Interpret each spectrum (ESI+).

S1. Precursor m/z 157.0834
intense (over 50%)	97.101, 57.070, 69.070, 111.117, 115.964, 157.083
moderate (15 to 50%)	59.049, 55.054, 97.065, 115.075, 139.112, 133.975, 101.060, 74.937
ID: Tentative composition C6H14NaO3+. The call may need more than this one scan. Estimated probability 0.74. It comes off at 6.6 min.
Annotated peaks: m/z 157.083 C6H14NaO3+ precursor | m/z 115.075 C6H11O2+ (H3NaO lost) | m/z 101.060 C5H9O2+ (CH5NaO lost) | m/z 97.065 C6H9O+ (H5NaO2 lost) | m/z 69.070 C5H9+ (CH5NaO3 lost) | m/z 59.049 C3H7O+ (C3H7NaO2 lost) | m/z 57.070 C4H9+ | m/z 55.054 C4H7+

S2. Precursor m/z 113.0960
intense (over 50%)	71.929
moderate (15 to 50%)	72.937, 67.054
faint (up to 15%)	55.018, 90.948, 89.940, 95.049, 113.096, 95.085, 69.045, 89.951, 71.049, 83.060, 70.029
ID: Likely formula C7H12O ([M+H]+, ion C7H13O+). Much of the strong signal is not assigned to this ion. It comes off at 6.6 min.

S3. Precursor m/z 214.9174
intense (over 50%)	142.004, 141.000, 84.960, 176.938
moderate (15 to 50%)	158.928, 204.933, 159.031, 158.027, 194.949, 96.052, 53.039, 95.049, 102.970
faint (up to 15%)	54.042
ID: No annotation. It comes off at 6.6 min.

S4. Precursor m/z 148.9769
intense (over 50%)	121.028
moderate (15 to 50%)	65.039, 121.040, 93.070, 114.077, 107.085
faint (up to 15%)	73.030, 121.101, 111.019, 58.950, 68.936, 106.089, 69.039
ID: Not annotated. It comes off at 6.6 min.

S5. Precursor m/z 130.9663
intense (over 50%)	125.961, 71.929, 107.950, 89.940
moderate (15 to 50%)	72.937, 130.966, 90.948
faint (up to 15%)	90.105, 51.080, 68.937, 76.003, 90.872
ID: Likely inorganic or metal-containing ion. Estimated probability 0.80. It comes off at 6.6 min.

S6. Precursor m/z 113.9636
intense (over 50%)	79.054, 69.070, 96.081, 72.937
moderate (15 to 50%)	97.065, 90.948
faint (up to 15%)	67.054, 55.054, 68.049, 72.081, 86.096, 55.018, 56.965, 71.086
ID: Reads as iron adduct ion (FeC2H4NO+). Estimated probability 0.97. It comes off at 6.6 min.

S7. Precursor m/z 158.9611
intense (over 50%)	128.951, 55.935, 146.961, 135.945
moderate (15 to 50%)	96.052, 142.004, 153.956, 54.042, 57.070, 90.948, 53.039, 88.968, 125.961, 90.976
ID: Likely inorganic or metal-containing ion. Estimated probability 0.80. It comes off at 6.6 min.

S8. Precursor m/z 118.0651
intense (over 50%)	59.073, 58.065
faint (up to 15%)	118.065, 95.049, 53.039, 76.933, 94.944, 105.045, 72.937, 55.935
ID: Ion formula C8H8N+; adduct and structure open. It comes off at 6.7 min.

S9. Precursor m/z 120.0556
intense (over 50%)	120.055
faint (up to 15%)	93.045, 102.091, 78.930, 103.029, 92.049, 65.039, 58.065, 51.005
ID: Likely formula C6H5N3 ([M+H]+, ion C6H6N3+). It comes off at 6.7 min.

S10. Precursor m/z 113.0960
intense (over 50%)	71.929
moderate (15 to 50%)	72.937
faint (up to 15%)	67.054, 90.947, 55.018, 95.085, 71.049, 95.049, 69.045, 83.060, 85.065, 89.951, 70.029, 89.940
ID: Likely formula C7H12O ([M+H]+, ion C7H13O+). Much of the strong signal is not assigned to this ion. It comes off at 6.7 min.

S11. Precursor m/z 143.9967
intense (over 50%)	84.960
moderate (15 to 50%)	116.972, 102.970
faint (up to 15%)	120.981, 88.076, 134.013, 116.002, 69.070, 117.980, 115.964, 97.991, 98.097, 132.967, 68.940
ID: Likely inorganic or metal-containing ion. Estimated probability 0.80. It comes off at 6.8 min.

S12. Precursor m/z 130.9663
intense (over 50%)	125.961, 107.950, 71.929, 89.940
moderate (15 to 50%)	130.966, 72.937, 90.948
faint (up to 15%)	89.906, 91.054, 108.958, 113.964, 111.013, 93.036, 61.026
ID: Likely inorganic or metal-containing ion. Estimated probability 0.80. It comes off at 6.8 min.

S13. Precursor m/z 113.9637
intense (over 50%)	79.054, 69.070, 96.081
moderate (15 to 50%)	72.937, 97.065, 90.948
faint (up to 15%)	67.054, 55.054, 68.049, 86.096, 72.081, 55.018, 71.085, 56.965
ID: Reads as iron adduct ion (FeC2H4NO+). Estimated probability 0.97. It comes off at 6.8 min.

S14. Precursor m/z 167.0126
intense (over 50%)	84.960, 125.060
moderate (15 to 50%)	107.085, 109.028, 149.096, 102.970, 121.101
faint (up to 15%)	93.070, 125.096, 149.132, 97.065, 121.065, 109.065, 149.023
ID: Unassigned. It comes off at 6.8 min.

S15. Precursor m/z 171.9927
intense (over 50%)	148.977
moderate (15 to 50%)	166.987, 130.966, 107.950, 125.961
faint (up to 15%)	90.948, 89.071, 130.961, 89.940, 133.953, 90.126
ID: Likely inorganic or metal-containing ion. Estimated probability 0.80. It comes off at 6.8 min.

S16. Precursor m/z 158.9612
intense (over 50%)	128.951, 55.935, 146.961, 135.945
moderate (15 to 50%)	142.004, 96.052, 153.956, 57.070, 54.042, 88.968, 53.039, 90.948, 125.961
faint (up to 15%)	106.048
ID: Likely inorganic or metal-containing ion. Estimated probability 0.80. It comes off at 6.8 min.

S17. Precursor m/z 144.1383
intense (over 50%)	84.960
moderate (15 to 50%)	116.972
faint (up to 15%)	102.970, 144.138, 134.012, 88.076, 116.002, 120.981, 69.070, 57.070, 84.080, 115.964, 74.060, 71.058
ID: Tentative composition C8H18NO+. Much of the strong signal is not assigned to this ion. It comes off at 6.8 min.

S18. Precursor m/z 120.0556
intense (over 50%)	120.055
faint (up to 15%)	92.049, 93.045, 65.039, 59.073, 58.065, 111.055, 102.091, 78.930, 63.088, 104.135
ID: Likely formula C6H5N3 ([M+H]+, ion C6H6N3+). It comes off at 6.9 min.

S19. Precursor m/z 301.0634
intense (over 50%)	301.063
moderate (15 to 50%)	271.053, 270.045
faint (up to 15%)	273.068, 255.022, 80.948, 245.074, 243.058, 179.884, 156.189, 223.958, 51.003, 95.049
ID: Losses from the precursor: CO to 273.068, CH2O to 271.053. Ranked ion formulas (unconfirmed): C15H13N2O3S+, score 0.66; C9H14N2NaO8+, score 0.12. If right, neutral C15H12N2O3S, [M+H]+. Assuming C15H13N2O3S+: fragments: 273.068 C14H13N2O2S+, 271.053 C14H11N2O2S+, 255.022 C13H7N2O2S+, 245.074 C13H13N2OS+, 243.058 C13H11N2OS+. It comes off at 6.9 min.

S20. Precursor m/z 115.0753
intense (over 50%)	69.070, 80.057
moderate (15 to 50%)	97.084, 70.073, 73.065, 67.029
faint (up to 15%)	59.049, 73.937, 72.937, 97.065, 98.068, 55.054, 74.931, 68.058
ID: Likely formula C6H10O2 ([M+H]+, ion C6H11O2+). It comes off at 6.9 min.

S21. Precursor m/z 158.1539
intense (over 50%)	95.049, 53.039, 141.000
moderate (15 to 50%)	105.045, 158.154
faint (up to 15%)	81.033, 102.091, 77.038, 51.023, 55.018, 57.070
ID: Tentative composition C9H20NO+. Much of the strong signal is not assigned to this ion. It comes off at 6.9 min.

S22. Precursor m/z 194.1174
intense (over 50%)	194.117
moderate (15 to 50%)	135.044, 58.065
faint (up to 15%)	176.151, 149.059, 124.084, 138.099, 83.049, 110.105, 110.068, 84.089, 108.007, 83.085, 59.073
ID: Tentatively (4-carboxyphenyl)methyl-trimethylazanium, C[N+](C)(C)Cc1ccc(C(=O)O)cc1 or a related isomer (C11H16NO2, [M]+). Estimated probability 0.52. It comes off at 6.9 min.
Annotated peaks: m/z 194.117 C11H16NO2+ precursor | m/z 135.044 C8H7O2+ (C3H9N lost) | m/z 58.065 C3H8N+
Structure candidates for C11H16NO2 [M]+, most likely first: (4-carboxyphenyl)methyl-trimethylazanium, C[N+](C)(C)Cc1ccc(C(=O)O)cc1 (0.34) | (3-carboxyphenyl)methyl-trimethylazanium, C[N+](C)(C)Cc1cccc(C(=O)O)c1 (0.06) | something else (0.60)

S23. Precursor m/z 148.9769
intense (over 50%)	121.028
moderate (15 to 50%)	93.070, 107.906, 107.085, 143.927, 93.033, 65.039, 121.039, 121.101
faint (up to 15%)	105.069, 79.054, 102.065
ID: No annotation. It comes off at 6.9 min.

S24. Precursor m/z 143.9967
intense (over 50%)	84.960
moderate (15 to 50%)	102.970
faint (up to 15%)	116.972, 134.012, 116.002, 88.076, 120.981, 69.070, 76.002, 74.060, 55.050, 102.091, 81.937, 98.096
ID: Likely inorganic or metal-containing ion. This scan alone may not settle the call. Estimated probability 0.78. It comes off at 7.0 min.

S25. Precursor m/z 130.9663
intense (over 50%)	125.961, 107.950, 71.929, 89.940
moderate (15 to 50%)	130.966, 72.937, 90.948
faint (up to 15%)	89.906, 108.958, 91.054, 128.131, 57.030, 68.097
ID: Likely inorganic or metal-containing ion. Estimated probability 0.80. It comes off at 7.0 min.

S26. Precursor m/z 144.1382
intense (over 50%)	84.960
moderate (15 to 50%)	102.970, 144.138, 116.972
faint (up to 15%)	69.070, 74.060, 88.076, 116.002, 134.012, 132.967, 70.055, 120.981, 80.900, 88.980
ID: Tentative composition C8H18NO+. Much of the strong signal is not assigned to this ion. It comes off at 7.0 min.

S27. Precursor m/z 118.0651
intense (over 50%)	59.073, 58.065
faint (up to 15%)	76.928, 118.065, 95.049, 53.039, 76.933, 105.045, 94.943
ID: Ion formula C8H8N+; adduct and structure open. It comes off at 7.0 min.

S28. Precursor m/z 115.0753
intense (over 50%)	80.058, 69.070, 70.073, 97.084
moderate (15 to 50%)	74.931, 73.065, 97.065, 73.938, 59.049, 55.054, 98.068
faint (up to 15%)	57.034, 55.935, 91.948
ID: Likely formula C6H10O2 ([M+H]+, ion C6H11O2+). It comes off at 7.1 min.

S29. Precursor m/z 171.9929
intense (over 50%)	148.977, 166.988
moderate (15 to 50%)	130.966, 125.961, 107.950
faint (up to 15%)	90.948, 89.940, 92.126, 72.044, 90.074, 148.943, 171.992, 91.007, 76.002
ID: Likely inorganic or metal-containing ion. Estimated probability 0.80. It comes off at 7.1 min.

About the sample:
Organism: Bacteroides thetaiotaomicron
Preparation in this study: Bacterial cultures grown anaerobically in minimal medium with alkyne palmitic acid or 13C-labelled precursors; lipids analysed by LC-MS/MS on Q Exactive HF (ddMS2) and TSQ Quantis (PRM), positive mode.
Study design: Gut bacterium Bacteroides thetaiotaomicron was grown with alkyne-labelled palmitic acid to trace its sphingolipids to mouse host tissues. Wild-type and a sphingolipid-null mutant were compared for lipid transfer and effects on skin. These runs are bacterial culture MS analyses with isotope-labelled and alkyne-labelled precursors.
Sample: genotype: wild type; treatment: alkyne palmitic acid; method: positive mode, data-dependent MS2; strain: VPI-5482
Dataset: Labeled B. thetaiotaomicron sphingolipids and host systems
Accession: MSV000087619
